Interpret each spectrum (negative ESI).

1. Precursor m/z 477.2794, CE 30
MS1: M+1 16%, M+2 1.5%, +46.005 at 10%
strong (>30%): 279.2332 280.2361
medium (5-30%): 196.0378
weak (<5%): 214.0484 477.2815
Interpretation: Composition C23H43NO7P-; not identified further. What was isolated is the M+1 isotope of that ion. Eluted at 2.6 min.

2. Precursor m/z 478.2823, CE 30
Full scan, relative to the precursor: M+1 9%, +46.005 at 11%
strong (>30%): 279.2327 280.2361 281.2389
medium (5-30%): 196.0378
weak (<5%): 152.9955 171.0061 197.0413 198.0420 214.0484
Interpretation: Probably LPE 18:2, C23H44NO7P, as [M-H]-. What was isolated is the M+2 isotope of that ion. Estimated probability 0.84. Eluted at 2.6 min.

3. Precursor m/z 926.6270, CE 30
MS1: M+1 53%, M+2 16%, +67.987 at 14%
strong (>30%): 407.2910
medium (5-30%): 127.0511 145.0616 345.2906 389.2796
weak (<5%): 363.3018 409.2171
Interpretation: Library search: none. No confident formula. Eluted at 2.6 min.

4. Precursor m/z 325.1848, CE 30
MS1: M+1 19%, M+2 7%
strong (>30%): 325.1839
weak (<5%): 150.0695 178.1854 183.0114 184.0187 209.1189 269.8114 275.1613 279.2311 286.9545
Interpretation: [M-H]- of C18H30O3S; a weak lead is Dodecylbenzenesulfonic acid, CCCCCCCCCCCCc1ccc(S(=O)(=O)O)cc1 or something close to it. Eluted at 2.6 min.

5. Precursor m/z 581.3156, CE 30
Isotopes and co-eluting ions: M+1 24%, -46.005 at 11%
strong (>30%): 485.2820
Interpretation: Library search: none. No confident formula. Eluted at 2.6 min.

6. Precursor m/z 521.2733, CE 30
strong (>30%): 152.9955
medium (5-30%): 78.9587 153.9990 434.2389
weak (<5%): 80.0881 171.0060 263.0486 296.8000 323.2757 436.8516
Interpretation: Tentatively the lipid LPS 18:2 (C24H44NO9P, [M-H]-). What was isolated is the M+1 isotope of that ion. Estimated probability 0.69. Eluted at 2.6 min.

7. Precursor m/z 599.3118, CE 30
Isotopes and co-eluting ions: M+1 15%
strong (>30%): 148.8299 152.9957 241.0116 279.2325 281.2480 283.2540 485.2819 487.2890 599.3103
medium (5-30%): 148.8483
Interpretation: Ion formula probably C27H50O12P-. What was isolated is the M+2 isotope of that ion. Eluted at 2.6 min.

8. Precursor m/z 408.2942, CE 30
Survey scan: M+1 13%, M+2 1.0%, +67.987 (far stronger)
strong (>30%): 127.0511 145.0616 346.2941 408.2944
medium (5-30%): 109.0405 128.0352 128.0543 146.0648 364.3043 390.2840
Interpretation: Probably FA 18:2 amide of glutamine, C23H40N2O4, as [M-H]-. What was isolated is the M+1 isotope of that ion. Estimated probability 0.81. Eluted at 2.7 min.

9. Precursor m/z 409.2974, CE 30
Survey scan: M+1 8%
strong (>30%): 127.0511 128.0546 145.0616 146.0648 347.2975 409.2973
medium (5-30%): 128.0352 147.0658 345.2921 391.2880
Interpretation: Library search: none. No confident formula. Losses from the precursor: H2O to 391.2880. Eluted at 2.7 min.

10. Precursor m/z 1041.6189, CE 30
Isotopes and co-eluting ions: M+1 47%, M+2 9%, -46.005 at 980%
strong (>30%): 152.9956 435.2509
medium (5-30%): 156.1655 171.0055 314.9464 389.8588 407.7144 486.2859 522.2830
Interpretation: Ion formula probably C50H95N2O16P2-. Another ion of the same compound would help confirm this. Estimated probability 0.73. Eluted at 2.7 min.
Assigned peaks: 152.9956 C3H6O5P-

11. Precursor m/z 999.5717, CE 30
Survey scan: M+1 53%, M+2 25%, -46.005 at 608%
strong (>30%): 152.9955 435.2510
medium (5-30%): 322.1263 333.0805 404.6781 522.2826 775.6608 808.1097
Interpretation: Ion formula probably C47H89N2O16P2-. Another ion of the same compound would help confirm this. Estimated probability 0.80. Eluted at 2.7 min.
Assigned peaks: 322.1263 C9H25NO9P-; 152.9955 C3H6O5P-

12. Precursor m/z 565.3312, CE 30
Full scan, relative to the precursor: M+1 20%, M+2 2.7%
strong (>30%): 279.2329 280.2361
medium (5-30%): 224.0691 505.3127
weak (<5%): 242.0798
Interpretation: Composition C27H51NO9P-; not identified further. What was isolated is the M+1 isotope of that ion. Eluted at 2.7 min.

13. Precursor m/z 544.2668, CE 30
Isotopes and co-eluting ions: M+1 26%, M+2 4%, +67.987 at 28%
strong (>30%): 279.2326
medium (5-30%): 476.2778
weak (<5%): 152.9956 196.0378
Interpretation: Probably LPE 18:2, C23H44NO7P, as [M-H+HCOONa]-. Another ion of the same compound would help confirm this. Estimated probability 0.76. Eluted at 2.7 min.
Assigned peaks: 279.2326 C18H31O2-

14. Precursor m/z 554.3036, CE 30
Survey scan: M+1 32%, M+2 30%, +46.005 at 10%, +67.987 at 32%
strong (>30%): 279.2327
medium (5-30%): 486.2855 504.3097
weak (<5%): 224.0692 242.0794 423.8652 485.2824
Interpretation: Tentatively the lipid LPC 18:2 (C26H50NO7P, [M+Cl]-). A better scan would help confirm this. Estimated probability 0.66. Eluted at 2.7 min.
Assigned peaks: 279.2327 C18H31O2-

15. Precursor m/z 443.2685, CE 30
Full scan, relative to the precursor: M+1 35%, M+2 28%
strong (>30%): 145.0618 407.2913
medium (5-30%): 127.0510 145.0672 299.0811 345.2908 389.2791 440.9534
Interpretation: Probably FA 18:2 amide of glutamine, C23H40N2O4, as [M+Cl]-. Estimated probability 0.72. Eluted at 2.7 min.
Assigned peaks: 407.2913 C23H39N2O4- (HCl lost); 389.2791 C23H37N2O3- (H3ClO lost); 345.2908 C22H37N2O- (CH3ClO3 lost); 145.0618 C5H9N2O3-; 127.0510 C5H7N2O2-

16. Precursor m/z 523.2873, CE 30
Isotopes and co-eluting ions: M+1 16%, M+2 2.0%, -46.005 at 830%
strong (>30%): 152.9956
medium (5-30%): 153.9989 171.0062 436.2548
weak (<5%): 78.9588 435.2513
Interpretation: Composition C24H45NO9P-; not identified further. Likely class: Glycerophospholipids. What was isolated is the M+1 isotope of that ion. Estimated probability 0.98. Eluted at 2.7 min.

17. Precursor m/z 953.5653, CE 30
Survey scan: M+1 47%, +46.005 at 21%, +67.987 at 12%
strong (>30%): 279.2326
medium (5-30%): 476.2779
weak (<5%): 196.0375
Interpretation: Ion formula probably C46H87N2O14P2-. Likely class: Glycerophospholipids. Estimated probability 0.84. Eluted at 2.7 min.
Assigned peaks: 279.2326 C18H31O2-; 196.0375 C5H11NO5P-

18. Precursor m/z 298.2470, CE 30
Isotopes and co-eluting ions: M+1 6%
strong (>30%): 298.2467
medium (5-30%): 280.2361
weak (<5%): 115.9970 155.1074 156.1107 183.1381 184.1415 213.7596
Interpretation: Composition C18H33O3-; not identified further. What was isolated is the M+1 isotope of that ion. Eluted at 2.7 min.

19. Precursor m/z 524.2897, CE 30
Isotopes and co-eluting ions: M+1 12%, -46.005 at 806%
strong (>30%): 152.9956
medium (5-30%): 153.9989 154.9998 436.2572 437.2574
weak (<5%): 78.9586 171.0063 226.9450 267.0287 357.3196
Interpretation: Composition C24H45NO9P-; not identified further. Likely class: Glycerophospholipids. What was isolated is the M+2 isotope of that ion. Estimated probability 0.97. Eluted at 2.7 min.

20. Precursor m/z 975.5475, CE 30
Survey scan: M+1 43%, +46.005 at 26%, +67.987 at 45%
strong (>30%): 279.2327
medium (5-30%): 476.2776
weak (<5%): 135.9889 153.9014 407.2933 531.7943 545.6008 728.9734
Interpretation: Ion formula probably C46H86N2NaO14P2-. Another ion of the same compound would help confirm this. Estimated probability 0.82. Eluted at 2.7 min.
Assigned peaks: 545.6008 C39H77-; 279.2327 C18H31O2-; 135.9889 C2H2NO6-

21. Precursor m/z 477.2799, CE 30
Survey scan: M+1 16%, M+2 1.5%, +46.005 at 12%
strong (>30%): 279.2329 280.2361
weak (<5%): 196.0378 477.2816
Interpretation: Composition C23H43NO7P-; not identified further. What was isolated is the M+1 isotope of that ion. Eluted at 2.7 min.

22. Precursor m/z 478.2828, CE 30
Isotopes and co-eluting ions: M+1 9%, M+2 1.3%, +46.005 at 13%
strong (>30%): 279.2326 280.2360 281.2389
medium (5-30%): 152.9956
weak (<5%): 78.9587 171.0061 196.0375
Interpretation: Probably LPE 18:2, C23H44NO7P, as [M-H]-. What was isolated is the M+2 isotope of that ion. Estimated probability 0.84. Eluted at 2.7 min.

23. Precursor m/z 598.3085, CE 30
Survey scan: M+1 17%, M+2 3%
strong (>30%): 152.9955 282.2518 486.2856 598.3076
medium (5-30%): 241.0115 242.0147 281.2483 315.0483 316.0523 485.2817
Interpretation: Composition C27H50O12P-; not identified further. Likely class: Glycerophospholipids. What was isolated is the M+1 isotope of that ion. Estimated probability 0.98. Eluted at 2.7 min.

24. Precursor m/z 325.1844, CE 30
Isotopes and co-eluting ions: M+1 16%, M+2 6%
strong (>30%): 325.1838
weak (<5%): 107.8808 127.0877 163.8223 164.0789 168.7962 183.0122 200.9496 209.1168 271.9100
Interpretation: Ion formula probably C18H29O3S-. A better scan would help confirm this. Eluted at 2.8 min.

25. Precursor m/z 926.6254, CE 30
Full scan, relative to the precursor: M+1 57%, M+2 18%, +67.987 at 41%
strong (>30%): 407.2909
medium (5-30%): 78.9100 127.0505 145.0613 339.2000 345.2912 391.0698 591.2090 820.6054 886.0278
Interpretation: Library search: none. No confident formula. Eluted at 2.8 min.

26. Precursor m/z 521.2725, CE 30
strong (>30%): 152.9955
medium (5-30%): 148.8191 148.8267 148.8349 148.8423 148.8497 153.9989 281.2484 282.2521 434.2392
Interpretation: Probably LPS 18:2, C24H44NO9P, as [M-H]-. What was isolated is the M+1 isotope of that ion. Estimated probability 0.83. Eluted at 2.8 min.

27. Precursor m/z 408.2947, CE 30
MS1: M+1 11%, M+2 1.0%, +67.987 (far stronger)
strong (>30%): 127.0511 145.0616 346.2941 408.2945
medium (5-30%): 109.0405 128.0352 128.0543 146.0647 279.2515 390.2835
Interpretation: Probably FA 18:2 amide of glutamine, C23H40N2O4, as [M-H]-. What was isolated is the M+1 isotope of that ion. Estimated probability 0.85. Eluted at 2.8 min.

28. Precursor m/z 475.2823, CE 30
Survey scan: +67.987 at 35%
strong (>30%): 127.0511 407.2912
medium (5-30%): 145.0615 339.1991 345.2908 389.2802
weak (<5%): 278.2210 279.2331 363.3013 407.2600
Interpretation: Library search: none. Tentative formulas, best first: C26H39N2O6- (83% of fragment height). Losses from the precursor: C3H2O3 to 389.2802. Eluted at 2.8 min.

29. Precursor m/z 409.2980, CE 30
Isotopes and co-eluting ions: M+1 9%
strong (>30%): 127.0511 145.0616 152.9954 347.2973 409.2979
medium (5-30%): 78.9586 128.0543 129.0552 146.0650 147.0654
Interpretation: Ion formula probably C23H39N2O4-. What was isolated is the M+2 isotope of that ion. Eluted at 2.8 min.

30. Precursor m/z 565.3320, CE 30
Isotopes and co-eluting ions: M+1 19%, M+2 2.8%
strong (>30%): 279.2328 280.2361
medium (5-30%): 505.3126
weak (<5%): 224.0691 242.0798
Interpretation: Composition C27H51NO9P-; not identified further. What was isolated is the M+1 isotope of that ion. Eluted at 2.8 min.

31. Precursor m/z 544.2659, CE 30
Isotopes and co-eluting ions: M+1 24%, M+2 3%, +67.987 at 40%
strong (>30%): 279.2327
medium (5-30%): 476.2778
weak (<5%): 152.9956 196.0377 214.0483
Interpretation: Probably LPE 18:2, C23H44NO7P, as [M-H+HCOONa]-. Another ion of the same compound would help confirm this. Estimated probability 0.86. Eluted at 2.8 min.
Assigned peaks: 279.2327 C18H31O2-

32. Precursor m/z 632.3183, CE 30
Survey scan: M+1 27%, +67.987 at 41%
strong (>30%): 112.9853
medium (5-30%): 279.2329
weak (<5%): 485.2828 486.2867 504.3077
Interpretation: Ion formula probably C28H52NNaO11P-. Another ion of the same compound would help confirm this. Estimated probability 0.88. Eluted at 2.8 min.
Assigned peaks: 279.2329 C18H31O2-; 112.9853 C2H2NaO4-

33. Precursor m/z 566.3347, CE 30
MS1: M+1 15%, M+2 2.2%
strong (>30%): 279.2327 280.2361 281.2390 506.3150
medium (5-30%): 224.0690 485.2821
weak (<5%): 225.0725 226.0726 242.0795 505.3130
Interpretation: Probably LPC 18:2, C26H50NO7P, as [M+HCOO]-. What was isolated is the M+2 isotope of that ion. Estimated probability 0.83. Eluted at 2.8 min.

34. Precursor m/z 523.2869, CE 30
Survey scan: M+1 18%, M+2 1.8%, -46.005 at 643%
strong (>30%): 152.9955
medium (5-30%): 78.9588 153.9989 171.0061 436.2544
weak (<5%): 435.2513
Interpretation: Composition C24H45NO9P-; not identified further. Likely class: Glycerophospholipids. What was isolated is the M+1 isotope of that ion. Estimated probability 0.98. Eluted at 2.8 min.

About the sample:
Source: Helicoverpa armigera
Acquired on: Thermo Fusion Tribrid Orbitrap
Time: early response (0.5-6 h)
Material: whole larvae
Treatment: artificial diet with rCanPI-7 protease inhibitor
Medium: artificial diet
Method: negative mode
This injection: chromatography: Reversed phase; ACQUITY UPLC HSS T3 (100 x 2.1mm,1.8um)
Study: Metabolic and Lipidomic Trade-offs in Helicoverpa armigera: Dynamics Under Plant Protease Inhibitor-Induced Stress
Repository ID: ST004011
